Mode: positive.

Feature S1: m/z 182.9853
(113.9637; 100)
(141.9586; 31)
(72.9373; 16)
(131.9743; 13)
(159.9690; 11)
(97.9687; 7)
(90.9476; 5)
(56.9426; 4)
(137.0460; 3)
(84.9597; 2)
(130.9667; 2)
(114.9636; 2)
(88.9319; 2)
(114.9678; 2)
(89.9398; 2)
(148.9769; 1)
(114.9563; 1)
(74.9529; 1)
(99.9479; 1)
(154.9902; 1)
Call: Reads as inorganic or metal-containing ion. It comes off at 40 s.

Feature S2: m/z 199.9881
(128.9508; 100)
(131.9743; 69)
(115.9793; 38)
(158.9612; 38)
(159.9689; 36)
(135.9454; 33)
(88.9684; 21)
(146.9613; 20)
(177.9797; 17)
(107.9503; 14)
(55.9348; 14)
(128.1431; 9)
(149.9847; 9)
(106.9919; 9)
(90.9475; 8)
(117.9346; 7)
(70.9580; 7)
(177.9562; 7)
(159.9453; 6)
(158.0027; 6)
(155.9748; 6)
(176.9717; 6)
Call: Reads as inorganic or metal-containing ion. It comes off at 50 s.

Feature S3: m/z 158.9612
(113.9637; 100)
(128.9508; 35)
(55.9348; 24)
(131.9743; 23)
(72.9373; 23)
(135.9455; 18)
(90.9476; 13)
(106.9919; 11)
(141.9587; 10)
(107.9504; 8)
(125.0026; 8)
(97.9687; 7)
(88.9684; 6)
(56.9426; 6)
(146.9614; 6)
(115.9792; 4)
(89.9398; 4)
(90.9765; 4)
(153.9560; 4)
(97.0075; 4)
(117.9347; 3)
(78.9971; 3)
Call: Reads as inorganic or metal-containing ion. It comes off at 39 s.

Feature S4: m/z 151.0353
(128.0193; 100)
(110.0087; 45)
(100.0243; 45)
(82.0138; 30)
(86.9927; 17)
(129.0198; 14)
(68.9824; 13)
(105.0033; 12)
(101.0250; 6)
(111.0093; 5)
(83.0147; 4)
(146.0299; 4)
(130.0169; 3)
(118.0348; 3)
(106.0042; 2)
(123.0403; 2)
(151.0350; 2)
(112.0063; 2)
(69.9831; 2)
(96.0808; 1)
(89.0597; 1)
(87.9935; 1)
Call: Reads as magnesium adduct ion (MgC5H7N2O2+). It comes off at 52 s.

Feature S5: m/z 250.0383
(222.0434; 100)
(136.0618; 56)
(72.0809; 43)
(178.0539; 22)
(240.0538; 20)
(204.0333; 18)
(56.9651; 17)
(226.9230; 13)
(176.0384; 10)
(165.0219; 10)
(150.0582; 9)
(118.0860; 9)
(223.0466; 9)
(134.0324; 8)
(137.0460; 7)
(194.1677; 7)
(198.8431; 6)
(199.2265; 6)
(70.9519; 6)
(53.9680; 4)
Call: Reads as calcium adduct ion (CaC10H12NO4+). This scan alone may not settle the call. It comes off at 33 s.

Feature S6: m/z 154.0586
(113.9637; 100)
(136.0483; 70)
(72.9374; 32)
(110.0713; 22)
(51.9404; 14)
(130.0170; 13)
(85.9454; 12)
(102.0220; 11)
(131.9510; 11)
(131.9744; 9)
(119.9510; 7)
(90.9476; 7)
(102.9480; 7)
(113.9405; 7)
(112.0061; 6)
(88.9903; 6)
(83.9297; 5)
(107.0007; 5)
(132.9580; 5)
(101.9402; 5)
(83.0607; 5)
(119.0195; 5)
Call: Composition C4H9N3NaO2+; not identified further. This ion alone may not settle the call. Some main peaks are unassigned, so the spectrum may be mixed. It comes off at 36 s.

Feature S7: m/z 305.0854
(173.0434; 100) <C6H6N4NaO+>
(159.0276; 20) <C5H4N4NaO+>
(305.0850; 11) <C11H14N4NaO5+ (precursor)>
(90.9765; 9)
(86.0965; 8) <C5H12N+>
(174.0466; 8)
(174.0393; 7) <C6H8NO5+>
(70.0654; 6) <C4H8N+>
(208.9317; 4)
(169.0818; 3)
(288.3003; 3)
(144.0109; 3)
(290.8502; 3)
(80.0850; 3)
(123.0260; 3)
(58.9709; 3)
(74.9045; 3)
(66.9532; 3)
Call: C11H14N4NaO5+; most likely C11H14N4O5 as [M+Na]+. No structure assigned. It comes off at 30 s.
Chance of each structure for C11H14N4O5 [M+Na]+: 1-Methylinosine, Cn1cnc2c(ncn2C2OC(CO)C(O)C2O)c1=O: 0.11; 6-O-methylinosine, COc1ncnc2c1ncn2C1OC(CO)C(O)C1O: 0.05; other: 0.84

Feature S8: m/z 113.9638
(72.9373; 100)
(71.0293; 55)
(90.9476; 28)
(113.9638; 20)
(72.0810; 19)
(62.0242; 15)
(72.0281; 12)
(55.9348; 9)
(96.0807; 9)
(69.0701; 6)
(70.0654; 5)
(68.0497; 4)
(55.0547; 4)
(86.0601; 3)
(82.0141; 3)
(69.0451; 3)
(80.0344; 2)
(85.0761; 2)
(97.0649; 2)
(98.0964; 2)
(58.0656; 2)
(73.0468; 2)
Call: Reads as iron adduct ion (FeC2H4NO+). It comes off at 37 s.

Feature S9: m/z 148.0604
(84.0444; 100) <C4H6NO+ loss of CH2O2 + H2O>
(130.0500; 41) <C5H8NO3+ loss of H2O>
(102.0549; 29) <C4H8NO2+ loss of CH2O2>
(103.0542; 25)
(84.0808; 25)
(88.9525; 22)
(88.0756; 18)
(130.9666; 17)
(89.9399; 16)
(107.0492; 14)
(79.0543; 12)
(130.0865; 11)
(56.0499; 8) <C3H6N+ loss of C2H4O4>
(97.0075; 7)
(121.0284; 7)
(107.9503; 7)
(138.0344; 5)
(148.0603; 5) <C5H10NO4+ (precursor)>
(104.0528; 4)
(130.0080; 4)
(106.9632; 4)
(85.0412; 4)
Call: Likely glutamic acid, NC(CCC(=O)O)C(=O)O (C5H9NO4, [M+H]+). Class: Carboxylic acids and derivatives. This scan alone may not settle the call. It comes off at 33 s.
Chance of each structure for C5H9NO4 [M+H]+: glutamic acid, NC(CCC(=O)O)C(=O)O: 0.89; other: 0.11

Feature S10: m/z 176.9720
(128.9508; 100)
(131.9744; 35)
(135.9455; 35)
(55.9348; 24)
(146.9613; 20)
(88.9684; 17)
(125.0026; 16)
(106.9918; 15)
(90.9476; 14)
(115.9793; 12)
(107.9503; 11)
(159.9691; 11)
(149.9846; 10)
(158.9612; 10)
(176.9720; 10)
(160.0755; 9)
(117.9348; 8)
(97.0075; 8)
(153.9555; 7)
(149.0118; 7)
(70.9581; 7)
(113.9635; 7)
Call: Reads as inorganic or metal-containing ion. It comes off at 41 s.

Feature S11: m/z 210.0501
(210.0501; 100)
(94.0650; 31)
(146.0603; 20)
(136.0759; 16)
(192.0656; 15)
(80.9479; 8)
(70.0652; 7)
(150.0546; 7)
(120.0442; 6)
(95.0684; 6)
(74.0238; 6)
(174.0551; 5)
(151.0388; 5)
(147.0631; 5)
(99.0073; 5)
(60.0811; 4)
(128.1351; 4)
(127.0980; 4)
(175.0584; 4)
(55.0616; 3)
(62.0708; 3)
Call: Small ions: 99.0073 C4H3O3+, 74.0238 C2H4NO2+. No confident formula. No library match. It comes off at 32 s.

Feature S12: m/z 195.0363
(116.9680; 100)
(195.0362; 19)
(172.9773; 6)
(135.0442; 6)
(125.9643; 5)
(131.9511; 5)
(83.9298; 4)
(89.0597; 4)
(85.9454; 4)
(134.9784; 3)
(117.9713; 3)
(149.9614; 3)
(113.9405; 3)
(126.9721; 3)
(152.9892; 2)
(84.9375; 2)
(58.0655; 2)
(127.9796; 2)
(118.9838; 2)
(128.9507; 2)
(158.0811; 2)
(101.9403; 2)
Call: Reads as inorganic or metal-containing ion. It comes off at 55 s.

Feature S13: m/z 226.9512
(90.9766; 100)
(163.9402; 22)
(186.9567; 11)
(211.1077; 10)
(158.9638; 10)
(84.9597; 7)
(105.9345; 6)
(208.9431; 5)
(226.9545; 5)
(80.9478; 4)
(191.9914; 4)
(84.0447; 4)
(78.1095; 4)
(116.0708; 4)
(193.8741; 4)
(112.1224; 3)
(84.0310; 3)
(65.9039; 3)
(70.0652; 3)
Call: Reads as inorganic or metal-containing ion. It comes off at 57 s.

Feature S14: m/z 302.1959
(102.0913; 100) <C5H12NO+>
(302.1958; 56) <C15H28NO5+ (precursor)>
(123.1168; 25) <C9H15+>
(103.0945; 5)
(81.0699; 5) <C6H9+>
(62.0603; 5) <C2H8NO+>
(128.1070; 4)
(84.0808; 3)
(124.1202; 3)
(184.1697; 1)
Call: Tentatively CC1(C)CC(OC(=O)CCC(=O)O)CC(C)(C)N1CCO (C15H27NO5, [M+H]+). It comes off at 48 s.
Chance of each structure for C15H27NO5 [M+H]+: CC1(C)CC(OC(=O)CCC(=O)O)CC(C)(C)N1CCO: 0.66; CC1(C)CC(O)CC(C)(C)N1CCOC(=O)CCC(=O)O: 0.05; CCON1C(C)(C)CC(OC(=O)CCC(=O)O)CC1(C)C: 0.04; CC(O)N1C(C)(C)CC(OC(=O)CCC(=O)O)CC1(C)C: 0.03; other: 0.22

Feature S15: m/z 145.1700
(100.1120; 100) <C6H14N+ loss of C2H7N>
(121.9662; 36)
(84.9597; 30)
(86.0964; 24) <C5H12N+ loss of C3H9N>
(128.0192; 18)
(123.9644; 17)
(85.9631; 9)
(101.1155; 9)
(110.0087; 7)
(86.9556; 7)
(103.9555; 7)
(118.0347; 7)
(72.0809; 6) <C4H10N+ loss of C4H11N>
(118.9673; 6)
(105.9539; 5)
(86.9638; 5)
(100.0242; 5)
(102.0912; 5)
(84.0444; 4)
(62.9293; 4)
(122.0193; 4)
(100.0756; 4)
Call: C8H21N2+; most likely C8H20N2 as [M+H]+. No structure assigned. Class: Organonitrogen compounds. It comes off at 49 s.
Chance of each structure for C8H20N2 [M+H]+: N,N'-diethylbutane-1,4-diamine, CCNCCCCNCC: 0.26; other: 0.74

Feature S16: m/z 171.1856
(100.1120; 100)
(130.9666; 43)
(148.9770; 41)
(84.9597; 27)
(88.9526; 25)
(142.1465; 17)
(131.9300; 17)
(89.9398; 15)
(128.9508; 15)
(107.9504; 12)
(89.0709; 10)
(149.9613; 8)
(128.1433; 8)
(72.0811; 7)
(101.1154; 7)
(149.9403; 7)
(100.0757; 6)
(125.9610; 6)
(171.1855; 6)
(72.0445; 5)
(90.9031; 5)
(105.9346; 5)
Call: C10H23N2+; most likely C10H22N2 as [M+H]+. No structure assigned. Some main peaks are unassigned, so the spectrum may be mixed. It comes off at 37 s.

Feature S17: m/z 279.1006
(221.0182; 100)
(104.1069; 70) <C5H14NO+>
(120.0808; 49) <C8H10N+>
(234.1118; 23)
(150.0583; 23) <C5H12NO2S+>
(70.0654; 21) <C4H8N+>
(158.0598; 20)
(86.0963; 17) <C5H12N+>
(133.0317; 17) <C5H9O2S+>
(262.1067; 17)
(104.0528; 14) <C4H10NS+>
(156.0807; 9)
(149.0232; 9) <C8H5O3+>
(132.0807; 9) <C9H10N+>
(202.0498; 8)
(144.0801; 6) <C10H10N+>
(210.0502; 5)
(215.0819; 5)
(56.0499; 5) <C3H6N+>
(173.0710; 5) <C10H9N2O+>
(159.0628; 5)
(209.1647; 4)
Call: Tentative composition C10H19N2O5S+. It comes off at 32 s.

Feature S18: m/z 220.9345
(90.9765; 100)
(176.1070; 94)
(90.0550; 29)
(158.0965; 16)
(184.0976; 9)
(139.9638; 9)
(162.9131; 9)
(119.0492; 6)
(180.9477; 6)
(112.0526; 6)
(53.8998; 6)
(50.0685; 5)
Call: Reads as inorganic or metal-containing ion. This scan alone may not settle the call. It comes off at 43 s.

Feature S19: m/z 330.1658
(116.0706; 100) <C5H10NO2+>
(187.1076; 37) <C8H15N2O3+>
(72.0810; 21) <C4H10N+>
(149.0597; 15) <C9H9O2+>
(70.0654; 13) <C4H8N+>
(117.0740; 7)
Call: Tentatively Asp-Val-Pro, CC(C)C(NC(=O)C(N)CC(=O)O)C(=O)N1CCCC1C(=O)O or a related isomer (C14H23N3O6, [M+H]+). Class: Carboxylic acids and derivatives. It comes off at 44 s.
Chance of each structure for C14H23N3O6 [M+H]+: Asp-Val-Pro, CC(C)C(NC(=O)C(N)CC(=O)O)C(=O)N1CCCC1C(=O)O: 0.67; other: 0.33

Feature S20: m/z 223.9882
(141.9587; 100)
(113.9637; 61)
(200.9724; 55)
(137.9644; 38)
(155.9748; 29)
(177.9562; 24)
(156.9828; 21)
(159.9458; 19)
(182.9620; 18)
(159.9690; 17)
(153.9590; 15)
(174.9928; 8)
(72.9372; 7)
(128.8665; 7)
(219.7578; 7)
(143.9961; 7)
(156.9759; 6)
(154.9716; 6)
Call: Reads as inorganic or metal-containing ion. It comes off at 53 s.

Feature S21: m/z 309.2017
(126.0550; 100) <C6H8NO2+>
(204.0865; 70)
(186.0762; 19)
(144.0657; 14) <C6H10NO3+>
(84.0444; 13) <C4H6NO+>
(138.0551; 11) <C7H8NO2+>
(264.1434; 10) <C11H22NO6+ loss of C2H7N>
(127.0584; 8)
(205.0905; 7)
(168.0651; 6) <C8H10NO3+>
(127.0391; 5) <C6H7O3+>
(193.8832; 5)
(98.9085; 5)
(90.9764; 5)
(95.0855; 4) <C7H11+>
(66.9190; 4)
(53.9111; 3)
Call: Tentatively CCCC(C)OC1OC(CO)C(O)C(O)C1NC(C)=O or a related isomer (C13H25NO6, [M+NH4]+). Class: Organooxygen compounds. It comes off at 48 s.
Chance of each structure for C13H25NO6 [M+NH4]+: CCCC(C)OC1OC(CO)C(O)C(O)C1NC(C)=O: 0.24; CCCCCOC1OC(CO)C(O)C(O)C1NC(C)=O: 0.17; CC(=O)NC1C(OCCC(C)C)OC(CO)C(O)C1O: 0.06; CCC(C)(C)OC1OC(CO)C(O)C(O)C1NC(C)=O: 0.03; other: 0.50

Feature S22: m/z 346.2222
(346.2220; 100) <C17H32NO6+ (precursor)>
(246.1333; 100) <C11H20NO5+>
(189.0759; 24) <C8H13O5+>
(206.1026; 16) <C8H16NO5+>
(247.1367; 12)
(101.0233; 10) <C4H5O3+>
(99.0440; 8) <C5H7O2+>
(84.0809; 8) <C5H10N+>
(85.0649; 8) <C5H9O+>
(80.9479; 7)
(102.0912; 6) <C5H12NO+>
(145.0496; 5) <C6H9O4+>
(126.0505; 5)
(220.9025; 5)
(137.9405; 5)
(85.9136; 4)
Call: C17H32NO6+; most likely C17H31NO6 as [M+H]+. No structure assigned. It comes off at 47 s.
Chance of each structure for C17H31NO6 [M+H]+: COC(=O)CC(OCCN1C(C)(C)CC(O)CC1(C)C)C(=O)OC: 0.14; CC1(C)CC(O)CC(C)(C)N1CCOC(=O)CCC(=O)OCCO (in silico): 0.10; CC1(C)CC(O)CC(C)(C)N1CCOCCOC(=O)CCC(=O)O (in silico): 0.05; other: 0.71

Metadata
Organism or sample type: Mus sp.
Instrument: Q Exactive
Preparation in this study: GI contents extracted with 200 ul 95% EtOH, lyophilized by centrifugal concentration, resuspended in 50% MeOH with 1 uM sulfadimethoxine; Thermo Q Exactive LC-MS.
Material: small intestine lumen contents
Project: Mice GI lumen contents
